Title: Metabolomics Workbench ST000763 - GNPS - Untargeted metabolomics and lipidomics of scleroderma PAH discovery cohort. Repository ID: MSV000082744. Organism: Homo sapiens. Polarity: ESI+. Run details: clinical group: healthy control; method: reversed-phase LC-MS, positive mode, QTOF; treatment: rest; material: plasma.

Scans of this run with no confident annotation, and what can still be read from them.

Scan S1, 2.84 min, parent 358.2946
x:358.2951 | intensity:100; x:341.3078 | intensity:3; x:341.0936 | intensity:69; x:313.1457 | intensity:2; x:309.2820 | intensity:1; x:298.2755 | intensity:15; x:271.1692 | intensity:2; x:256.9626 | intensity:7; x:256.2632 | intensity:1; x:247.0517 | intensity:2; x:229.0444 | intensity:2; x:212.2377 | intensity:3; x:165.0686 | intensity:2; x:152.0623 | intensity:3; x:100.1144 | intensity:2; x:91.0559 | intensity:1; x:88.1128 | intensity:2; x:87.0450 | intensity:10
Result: Ion formula probably C20H40NO4+.

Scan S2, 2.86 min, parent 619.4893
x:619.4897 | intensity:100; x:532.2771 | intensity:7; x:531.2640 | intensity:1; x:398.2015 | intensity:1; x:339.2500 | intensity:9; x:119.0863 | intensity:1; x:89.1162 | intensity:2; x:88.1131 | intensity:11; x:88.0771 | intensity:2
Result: Ion formula probably C36H68NaO6+. Another ion of the same compound would help confirm this.

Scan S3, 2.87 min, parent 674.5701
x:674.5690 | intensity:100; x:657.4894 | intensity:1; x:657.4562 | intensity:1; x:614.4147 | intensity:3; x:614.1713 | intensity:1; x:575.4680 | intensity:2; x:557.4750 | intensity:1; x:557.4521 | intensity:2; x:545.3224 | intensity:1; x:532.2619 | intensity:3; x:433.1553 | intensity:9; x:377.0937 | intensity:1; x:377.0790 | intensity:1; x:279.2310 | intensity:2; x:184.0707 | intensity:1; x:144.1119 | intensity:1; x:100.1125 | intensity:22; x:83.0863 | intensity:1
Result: Ion formula probably C42H76NO5+. This scan alone may not settle the call.
Fragment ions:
m/z 100.1125 C6H14N+
m/z 279.2310 C18H31O2+
m/z 575.4680 C36H63O5+ loss of C6H13N
m/z 674.5690 precursor

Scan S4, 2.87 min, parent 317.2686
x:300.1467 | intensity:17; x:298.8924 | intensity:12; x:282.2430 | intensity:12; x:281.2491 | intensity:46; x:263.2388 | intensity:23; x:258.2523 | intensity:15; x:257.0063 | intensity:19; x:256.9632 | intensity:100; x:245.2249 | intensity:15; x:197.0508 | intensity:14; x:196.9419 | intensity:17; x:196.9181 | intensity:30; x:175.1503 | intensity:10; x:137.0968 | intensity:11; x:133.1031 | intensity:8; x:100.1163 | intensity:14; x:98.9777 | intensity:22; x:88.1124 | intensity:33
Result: Ion formula C18H37O4+; adduct and structure open. This scan alone may not settle the call. Much of the strong signal is not assigned to this ion.

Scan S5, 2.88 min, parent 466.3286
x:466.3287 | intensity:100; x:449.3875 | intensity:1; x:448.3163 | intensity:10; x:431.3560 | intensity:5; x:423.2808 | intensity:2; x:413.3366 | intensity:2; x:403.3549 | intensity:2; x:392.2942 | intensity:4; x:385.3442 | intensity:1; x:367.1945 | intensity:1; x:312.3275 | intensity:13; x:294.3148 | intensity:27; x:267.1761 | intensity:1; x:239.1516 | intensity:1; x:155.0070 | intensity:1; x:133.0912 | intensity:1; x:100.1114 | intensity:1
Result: Probably LPE O-18:1, C23H48NO6P, as [M+H]+.
Fragment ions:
m/z 294.3148 C20H40N+
m/z 312.3275 C20H42NO+
m/z 392.2942 C20H43NO4P+ loss of C3H6O2
m/z 448.3163 C23H47NO5P+ loss of H2O
m/z 466.3287 precursor

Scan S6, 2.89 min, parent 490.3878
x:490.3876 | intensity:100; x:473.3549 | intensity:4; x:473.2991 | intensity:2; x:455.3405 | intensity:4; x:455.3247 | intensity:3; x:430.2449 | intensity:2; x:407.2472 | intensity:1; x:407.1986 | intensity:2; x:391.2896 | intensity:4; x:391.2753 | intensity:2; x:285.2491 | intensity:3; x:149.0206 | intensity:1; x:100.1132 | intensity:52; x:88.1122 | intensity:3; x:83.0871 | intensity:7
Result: Ion formula probably C30H52NO4+. This scan alone may not settle the call.
Fragment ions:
m/z 88.1122 C5H14N+
m/z 100.1132 C6H14N+
m/z 490.3876 precursor

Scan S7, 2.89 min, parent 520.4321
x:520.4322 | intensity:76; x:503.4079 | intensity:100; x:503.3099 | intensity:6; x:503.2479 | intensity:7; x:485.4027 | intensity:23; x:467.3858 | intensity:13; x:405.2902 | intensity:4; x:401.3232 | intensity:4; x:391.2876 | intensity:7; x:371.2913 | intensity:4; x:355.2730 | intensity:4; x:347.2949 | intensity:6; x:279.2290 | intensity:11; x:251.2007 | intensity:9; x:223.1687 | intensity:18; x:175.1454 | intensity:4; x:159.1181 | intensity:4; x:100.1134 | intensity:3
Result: Precursor loses NH3 to 503.4079. Tentative formulas, best first: C32H58NO4+, score 0.67. Top candidate: [M+NH4]+ of C32H54O4. If C32H58NO4+: main product ions: 503.4079 C32H55O4+, 485.4027 C32H53O3+, 467.3858 C32H51O2+, 391.2876 C24H39O4+, 347.2949 C23H39O2+, 251.2007 C16H27O2+, 223.1687 C14H23O2+.

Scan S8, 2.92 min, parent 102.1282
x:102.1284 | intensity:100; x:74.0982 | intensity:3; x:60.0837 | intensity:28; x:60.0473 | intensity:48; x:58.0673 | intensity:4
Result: Ion formula probably C6H16N+.

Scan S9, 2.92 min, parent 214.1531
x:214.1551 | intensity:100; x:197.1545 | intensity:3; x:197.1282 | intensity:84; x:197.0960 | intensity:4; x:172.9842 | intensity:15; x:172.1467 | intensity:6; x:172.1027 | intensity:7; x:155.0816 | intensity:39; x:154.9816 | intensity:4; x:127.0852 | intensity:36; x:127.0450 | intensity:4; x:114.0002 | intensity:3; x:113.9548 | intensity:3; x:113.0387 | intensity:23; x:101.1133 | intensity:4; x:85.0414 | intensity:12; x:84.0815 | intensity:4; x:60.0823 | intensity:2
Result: Ion C10H20N3O2+, likely [M+H]+ of C10H19N3O2; structure open. This scan alone may not settle the call.
Fragment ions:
m/z 84.0815 C5H10N+
m/z 113.0387 C9H5+
m/z 155.0816 C7H11N2O2+ loss of C3H9N
m/z 197.1282 C10H17N2O2+ loss of NH3
m/z 214.1551 precursor

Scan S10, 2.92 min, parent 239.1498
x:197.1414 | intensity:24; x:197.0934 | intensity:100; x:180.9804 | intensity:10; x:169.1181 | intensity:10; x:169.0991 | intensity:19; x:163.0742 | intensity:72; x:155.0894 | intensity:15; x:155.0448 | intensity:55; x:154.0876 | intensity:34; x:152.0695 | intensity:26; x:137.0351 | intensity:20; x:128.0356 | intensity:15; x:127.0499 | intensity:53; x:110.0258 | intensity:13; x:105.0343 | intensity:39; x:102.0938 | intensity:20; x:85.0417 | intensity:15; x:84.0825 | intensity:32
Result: Precursor loses C2H2O to 197.1414. Fragments with one fitting formula: 154.0876 C8H12NO2+, 127.0499 C5H7N2O2+.

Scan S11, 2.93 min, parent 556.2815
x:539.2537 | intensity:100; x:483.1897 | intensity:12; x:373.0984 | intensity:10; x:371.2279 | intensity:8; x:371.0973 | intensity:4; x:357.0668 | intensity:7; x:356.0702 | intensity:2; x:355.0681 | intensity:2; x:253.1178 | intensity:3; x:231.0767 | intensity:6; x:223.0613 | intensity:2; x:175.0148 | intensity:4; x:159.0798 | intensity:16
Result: Tentative formulas, best first: C30H39FN3O6+, score 0.35.

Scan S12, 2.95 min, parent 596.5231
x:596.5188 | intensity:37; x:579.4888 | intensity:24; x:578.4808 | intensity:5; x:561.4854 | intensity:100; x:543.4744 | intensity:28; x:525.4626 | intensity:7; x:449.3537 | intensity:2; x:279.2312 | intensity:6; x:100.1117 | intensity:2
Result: Ion formula probably C36H70NO5+.
Fragment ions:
m/z 279.2312 C18H31O2+
m/z 543.4744 C36H63O3+ loss of 2 H2O + NH3
m/z 561.4854 C36H65O4+ loss of H2O + NH3
m/z 596.5188 precursor

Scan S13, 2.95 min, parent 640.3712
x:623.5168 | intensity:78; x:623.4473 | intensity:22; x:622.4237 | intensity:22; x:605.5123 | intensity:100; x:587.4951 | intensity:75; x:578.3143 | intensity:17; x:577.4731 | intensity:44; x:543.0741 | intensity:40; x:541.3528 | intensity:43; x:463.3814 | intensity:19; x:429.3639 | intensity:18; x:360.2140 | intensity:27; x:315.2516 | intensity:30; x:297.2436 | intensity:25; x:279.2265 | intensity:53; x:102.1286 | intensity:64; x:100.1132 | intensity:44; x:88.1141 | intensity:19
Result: Fragments with one fitting formula: 102.1286 C6H16N+, 100.1132 C6H14N+.

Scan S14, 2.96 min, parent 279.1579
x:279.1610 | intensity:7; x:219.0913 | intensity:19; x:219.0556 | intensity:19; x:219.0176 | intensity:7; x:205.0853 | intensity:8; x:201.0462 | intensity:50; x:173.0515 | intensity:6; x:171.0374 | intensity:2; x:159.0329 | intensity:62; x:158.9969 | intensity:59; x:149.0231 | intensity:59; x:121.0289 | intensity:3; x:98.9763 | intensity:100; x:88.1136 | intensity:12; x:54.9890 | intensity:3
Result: Reads as calcium adduct ion (CaC10H27N2O4+).

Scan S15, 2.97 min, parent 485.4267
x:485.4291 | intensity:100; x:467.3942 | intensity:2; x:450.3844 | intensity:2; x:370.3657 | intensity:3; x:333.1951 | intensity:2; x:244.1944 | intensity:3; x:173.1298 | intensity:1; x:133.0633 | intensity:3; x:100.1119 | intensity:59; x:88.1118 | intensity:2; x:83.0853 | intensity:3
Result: Ion formula probably C28H57N2O4+. This scan alone may not settle the call.
Fragment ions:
m/z 83.0853 C6H11+
m/z 100.1119 C6H14N+
m/z 370.3657 C23H48NO2+
m/z 485.4291 precursor

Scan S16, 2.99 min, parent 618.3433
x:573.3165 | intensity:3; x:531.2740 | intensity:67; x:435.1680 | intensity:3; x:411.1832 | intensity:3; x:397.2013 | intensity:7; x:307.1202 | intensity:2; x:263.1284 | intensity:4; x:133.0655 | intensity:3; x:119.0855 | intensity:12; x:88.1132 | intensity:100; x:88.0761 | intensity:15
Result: Fragments with one fitting formula: 119.0855 C9H11+, 88.1132 C5H14N+, 88.0761 C4H10NO+.

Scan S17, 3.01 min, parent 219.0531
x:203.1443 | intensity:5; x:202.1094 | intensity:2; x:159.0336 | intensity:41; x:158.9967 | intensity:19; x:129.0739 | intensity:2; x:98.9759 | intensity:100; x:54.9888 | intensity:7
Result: Likely metal adduct ion.

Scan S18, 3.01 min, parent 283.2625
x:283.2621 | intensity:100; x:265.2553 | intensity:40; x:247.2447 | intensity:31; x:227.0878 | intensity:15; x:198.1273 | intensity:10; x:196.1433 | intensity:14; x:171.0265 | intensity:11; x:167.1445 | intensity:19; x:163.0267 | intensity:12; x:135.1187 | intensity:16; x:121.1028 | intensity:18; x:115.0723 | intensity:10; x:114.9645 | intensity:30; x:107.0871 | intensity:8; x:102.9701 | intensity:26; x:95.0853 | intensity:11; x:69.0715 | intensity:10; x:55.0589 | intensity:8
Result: Fragments with one fitting formula: 167.1445 C11H19O+, 95.0853 C7H11+.

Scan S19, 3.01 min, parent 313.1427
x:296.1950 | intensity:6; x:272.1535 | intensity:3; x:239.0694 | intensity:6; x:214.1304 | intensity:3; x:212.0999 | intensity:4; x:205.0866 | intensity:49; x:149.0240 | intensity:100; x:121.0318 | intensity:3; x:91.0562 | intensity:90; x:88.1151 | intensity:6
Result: [M+H]+ of C19H20O4; probably Benzyl butyl phthalate, CCCCOC(=O)c1ccccc1C(=O)OCc1ccccc1 or a near isomer. Likely class: Benzene and substituted derivatives. This scan alone may not settle the call.
Fragment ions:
m/z 149.0240 C8H5O3+
m/z 205.0866 C12H13O3+
m/z 239.0694 C15H11O3+ loss of C4H10O
Structure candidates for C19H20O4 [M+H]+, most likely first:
Benzyl butyl phthalate, CCCCOC(=O)c1ccccc1C(=O)OCc1ccccc1, p=0.78
other, p=0.22

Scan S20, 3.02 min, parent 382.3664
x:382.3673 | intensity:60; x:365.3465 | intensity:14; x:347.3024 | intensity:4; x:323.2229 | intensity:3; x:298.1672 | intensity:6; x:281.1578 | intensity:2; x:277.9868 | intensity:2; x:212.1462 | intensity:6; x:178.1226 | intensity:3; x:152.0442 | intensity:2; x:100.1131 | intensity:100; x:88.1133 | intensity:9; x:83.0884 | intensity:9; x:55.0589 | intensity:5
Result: Ion formula probably C24H48NO2+. This scan alone may not settle the call.
Fragment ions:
m/z 88.1133 C5H14N+
m/z 100.1131 C6H14N+
m/z 382.3673 precursor

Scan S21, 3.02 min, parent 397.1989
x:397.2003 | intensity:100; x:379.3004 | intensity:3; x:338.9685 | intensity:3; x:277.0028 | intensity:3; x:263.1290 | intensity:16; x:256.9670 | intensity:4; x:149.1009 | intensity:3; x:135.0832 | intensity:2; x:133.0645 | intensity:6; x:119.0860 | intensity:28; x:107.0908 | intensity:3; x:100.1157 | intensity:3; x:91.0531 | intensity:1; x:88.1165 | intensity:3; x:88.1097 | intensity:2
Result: Ion formula C24H29O5+; adduct and structure open. This scan alone may not settle the call.
Fragment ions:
m/z 119.0860 C9H11+
m/z 133.0645 C9H9O+
m/z 263.1290 C15H19O4+
m/z 397.2003 precursor

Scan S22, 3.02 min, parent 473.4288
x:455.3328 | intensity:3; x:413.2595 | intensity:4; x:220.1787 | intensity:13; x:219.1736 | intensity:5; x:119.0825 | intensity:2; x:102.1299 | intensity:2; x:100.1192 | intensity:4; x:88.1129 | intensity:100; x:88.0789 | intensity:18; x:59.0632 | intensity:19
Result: Fragments with one fitting formula: 88.1129 C5H14N+. Tentative formulas, best first: C27H57N2O4+, score 0.25.

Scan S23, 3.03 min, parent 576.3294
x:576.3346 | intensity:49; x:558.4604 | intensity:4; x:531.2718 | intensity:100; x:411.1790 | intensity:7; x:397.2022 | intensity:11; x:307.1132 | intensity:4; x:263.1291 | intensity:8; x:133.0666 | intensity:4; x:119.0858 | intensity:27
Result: Precursor loses C2H7N to 531.2718. Fragments with one fitting formula: 119.0858 C9H11+. Tentative formulas, best first: C35H46NO6+, score 0.36.

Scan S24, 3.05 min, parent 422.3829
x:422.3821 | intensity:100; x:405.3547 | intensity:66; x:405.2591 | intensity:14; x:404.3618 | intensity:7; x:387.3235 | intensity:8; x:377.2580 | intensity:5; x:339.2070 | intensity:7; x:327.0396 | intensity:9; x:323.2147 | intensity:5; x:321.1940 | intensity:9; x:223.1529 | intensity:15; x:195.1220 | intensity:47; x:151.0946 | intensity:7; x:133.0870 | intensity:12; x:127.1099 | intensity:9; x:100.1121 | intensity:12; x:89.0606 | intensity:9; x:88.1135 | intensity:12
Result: Ion C23H52NO5+, likely [M+NH4]+ of C23H48O5; structure open.

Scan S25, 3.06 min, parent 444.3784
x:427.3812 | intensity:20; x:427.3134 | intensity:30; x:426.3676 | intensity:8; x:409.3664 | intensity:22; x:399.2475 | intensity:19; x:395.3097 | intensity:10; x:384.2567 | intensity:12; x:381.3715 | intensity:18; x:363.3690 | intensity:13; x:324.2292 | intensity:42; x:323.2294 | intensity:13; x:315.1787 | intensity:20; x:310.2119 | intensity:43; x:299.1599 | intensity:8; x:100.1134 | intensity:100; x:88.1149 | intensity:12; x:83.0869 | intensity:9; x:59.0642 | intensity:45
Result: Fragments with one fitting formula: 100.1134 C6H14N+, 83.0869 C6H11+.
